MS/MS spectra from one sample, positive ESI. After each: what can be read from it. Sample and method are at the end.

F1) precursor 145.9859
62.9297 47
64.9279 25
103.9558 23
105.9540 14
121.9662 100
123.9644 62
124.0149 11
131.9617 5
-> Reads as inorganic or metal-containing ion. Eluted at 351 s.

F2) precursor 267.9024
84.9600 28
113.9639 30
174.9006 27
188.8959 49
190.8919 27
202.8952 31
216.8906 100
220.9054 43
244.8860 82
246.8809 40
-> Reads as inorganic or metal-containing ion. Eluted at 376 s.

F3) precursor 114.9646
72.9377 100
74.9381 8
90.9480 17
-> Reads as inorganic or metal-containing ion. Eluted at 409 s.

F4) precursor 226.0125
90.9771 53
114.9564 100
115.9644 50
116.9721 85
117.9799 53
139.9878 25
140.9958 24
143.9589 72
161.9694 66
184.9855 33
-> Reads as inorganic or metal-containing ion. Eluted at 346 s.

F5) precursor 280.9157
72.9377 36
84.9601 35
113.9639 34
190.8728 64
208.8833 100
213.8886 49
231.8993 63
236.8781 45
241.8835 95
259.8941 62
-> Reads as inorganic or metal-containing ion. Eluted at 353 s.

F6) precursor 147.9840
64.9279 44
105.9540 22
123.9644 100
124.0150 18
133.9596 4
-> Reads as inorganic or metal-containing ion. Eluted at 363 s.

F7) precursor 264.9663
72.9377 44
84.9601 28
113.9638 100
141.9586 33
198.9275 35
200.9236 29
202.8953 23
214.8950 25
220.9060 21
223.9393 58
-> Reads as inorganic or metal-containing ion. Eluted at 380 s.

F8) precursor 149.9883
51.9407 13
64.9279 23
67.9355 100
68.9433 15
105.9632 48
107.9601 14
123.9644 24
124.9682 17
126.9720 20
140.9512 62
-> Reads as inorganic or metal-containing ion. This scan alone may not settle the call. Eluted at 346 s.

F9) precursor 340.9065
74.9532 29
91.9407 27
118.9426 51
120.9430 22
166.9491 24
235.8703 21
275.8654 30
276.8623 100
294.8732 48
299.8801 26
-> Reads as inorganic or metal-containing ion. Eluted at 346 s.

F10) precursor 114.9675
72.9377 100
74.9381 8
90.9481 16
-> Reads as inorganic or metal-containing ion. Eluted at 409 s.

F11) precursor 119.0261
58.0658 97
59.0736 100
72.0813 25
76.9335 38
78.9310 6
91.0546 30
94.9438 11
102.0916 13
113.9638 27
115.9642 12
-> No confident match or formula. Eluted at 355 s.

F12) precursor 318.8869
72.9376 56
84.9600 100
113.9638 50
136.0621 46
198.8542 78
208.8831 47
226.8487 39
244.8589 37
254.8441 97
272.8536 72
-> Reads as inorganic or metal-containing ion. Eluted at 379 s.

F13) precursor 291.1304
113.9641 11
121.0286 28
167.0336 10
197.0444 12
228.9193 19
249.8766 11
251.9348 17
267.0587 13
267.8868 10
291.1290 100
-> No annotation. Eluted at 350 s.

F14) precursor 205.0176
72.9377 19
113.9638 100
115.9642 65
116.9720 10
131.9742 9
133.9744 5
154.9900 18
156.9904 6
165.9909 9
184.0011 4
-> Reads as inorganic or metal-containing ion. Eluted at 345 s.

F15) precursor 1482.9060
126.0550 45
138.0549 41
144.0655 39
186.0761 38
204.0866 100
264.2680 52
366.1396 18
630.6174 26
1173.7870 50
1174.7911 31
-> Likely formula C73H131N3O27 ([M+H]+, ion C73H132N3O27+). Eluted at 338 s.
Peak assignments: 366.1396 C14H24NO10+; 264.2680 C18H34N+; 204.0866 C8H14NO5+; 186.0761 C8H12NO4+; 144.0655 C6H10NO3+; 138.0549 C7H8NO2+; 126.0550 C6H8NO2+

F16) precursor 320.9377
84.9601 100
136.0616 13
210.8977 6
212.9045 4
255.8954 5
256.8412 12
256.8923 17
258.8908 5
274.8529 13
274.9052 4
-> Reads as inorganic or metal-containing ion. Eluted at 366 s.

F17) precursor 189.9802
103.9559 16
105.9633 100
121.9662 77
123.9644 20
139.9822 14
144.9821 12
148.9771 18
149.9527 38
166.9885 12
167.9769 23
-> Reads as inorganic or metal-containing ion. Eluted at 394 s.

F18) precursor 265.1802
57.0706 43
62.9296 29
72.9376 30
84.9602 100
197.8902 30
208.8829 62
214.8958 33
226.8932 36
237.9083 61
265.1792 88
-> Reads as inorganic or metal-containing ion. Eluted at 421 s.

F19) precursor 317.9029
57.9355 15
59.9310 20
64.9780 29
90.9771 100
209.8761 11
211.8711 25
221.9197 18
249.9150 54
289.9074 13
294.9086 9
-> Reads as inorganic or metal-containing ion. Eluted at 340 s.

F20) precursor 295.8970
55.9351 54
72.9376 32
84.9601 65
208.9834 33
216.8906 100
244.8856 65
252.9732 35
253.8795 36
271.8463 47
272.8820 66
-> Reads as inorganic or metal-containing ion. Eluted at 383 s.

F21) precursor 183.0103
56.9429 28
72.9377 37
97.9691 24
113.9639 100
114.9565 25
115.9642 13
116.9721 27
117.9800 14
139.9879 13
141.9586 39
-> Reads as inorganic or metal-containing ion. Eluted at 346 s.

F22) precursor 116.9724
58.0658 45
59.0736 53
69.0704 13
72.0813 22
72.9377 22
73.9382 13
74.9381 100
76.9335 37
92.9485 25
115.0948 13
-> No annotation. Eluted at 411 s.

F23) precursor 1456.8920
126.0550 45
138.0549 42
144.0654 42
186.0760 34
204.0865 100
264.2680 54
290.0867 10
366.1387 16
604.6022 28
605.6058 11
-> [M+H]+ of C71H129N3O27; a weak lead is CCCCCCCCCCCCCC=CC(O)C(COC1OC(CO)C(OC2OC(CO)C(OC3OC(CO)C(O)C(O)C3NC(C)=O)C(OC3(C(=O)O)CC(O)C(NC(=O)CO)C(C(O)C(O)CO)O3)C2O)C(O)C1O)NC(=O)CCCCCCCCCCCCCCCCCCCCC or something close to it. Likely class: Sphingolipids. Eluted at 337 s.
Peak assignments: 366.1387 C14H24NO10+; 290.0867 C11H16NO8+; 264.2680 C18H34N+; 204.0865 C8H14NO5+; 186.0760 C8H12NO4+; 144.0654 C6H10NO3+; 138.0549 C7H8NO2+; 126.0550 C6H8NO2+
Chance of each structure for C71H129N3O27 [M+H]+: CCCCCCCCCCCCCC=CC(O)C(COC1OC(CO)C(OC2OC(CO)C(OC3OC(CO)C(O)C(O)C3NC(C)=O)C(OC3(C(=O)O)CC(O)C(NC(=O)CO)C(C(O)C(O)CO)O3)C2O)C(O)C1O)NC(=O)CCCCCCCCCCCCCCCCCCCCC, p=0.27; something else, p=0.73

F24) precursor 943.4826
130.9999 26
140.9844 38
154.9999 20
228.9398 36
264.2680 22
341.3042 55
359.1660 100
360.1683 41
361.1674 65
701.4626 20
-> Unknown. Eluted at 342 s.

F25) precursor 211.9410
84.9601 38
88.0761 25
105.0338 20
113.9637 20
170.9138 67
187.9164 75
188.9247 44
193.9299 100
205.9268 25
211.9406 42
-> Precursor loses H2O to 193.9299, H3PO4 to 113.9637. Eluted at 421 s.

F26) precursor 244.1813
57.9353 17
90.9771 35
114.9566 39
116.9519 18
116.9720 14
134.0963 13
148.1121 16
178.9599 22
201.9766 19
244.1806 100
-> Small ions: 148.1121 C10H14N+, 134.0963 C9H12N+. Eluted at 343 s.

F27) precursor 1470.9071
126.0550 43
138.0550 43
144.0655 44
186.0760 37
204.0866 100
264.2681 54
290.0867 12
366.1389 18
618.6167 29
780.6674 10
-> Small ions: 144.0655 C6H10NO3+, 138.0550 C7H8NO2+, 126.0550 C6H8NO2+. Eluted at 341 s.

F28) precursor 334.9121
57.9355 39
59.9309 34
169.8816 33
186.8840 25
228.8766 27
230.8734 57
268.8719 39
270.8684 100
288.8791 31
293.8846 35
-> Reads as inorganic or metal-containing ion. Eluted at 342 s.

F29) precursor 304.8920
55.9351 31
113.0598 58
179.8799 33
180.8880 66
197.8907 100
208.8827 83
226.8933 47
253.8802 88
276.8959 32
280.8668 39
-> Reads as inorganic or metal-containing ion. Eluted at 415 s.

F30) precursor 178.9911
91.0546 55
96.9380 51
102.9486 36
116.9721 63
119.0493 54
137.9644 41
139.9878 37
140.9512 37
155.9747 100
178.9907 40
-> Reads as inorganic or metal-containing ion. Eluted at 338 s.

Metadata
Mass spectrometer: Q Exactive Plus
Method: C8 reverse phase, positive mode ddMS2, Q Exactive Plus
Run type: blank
Title: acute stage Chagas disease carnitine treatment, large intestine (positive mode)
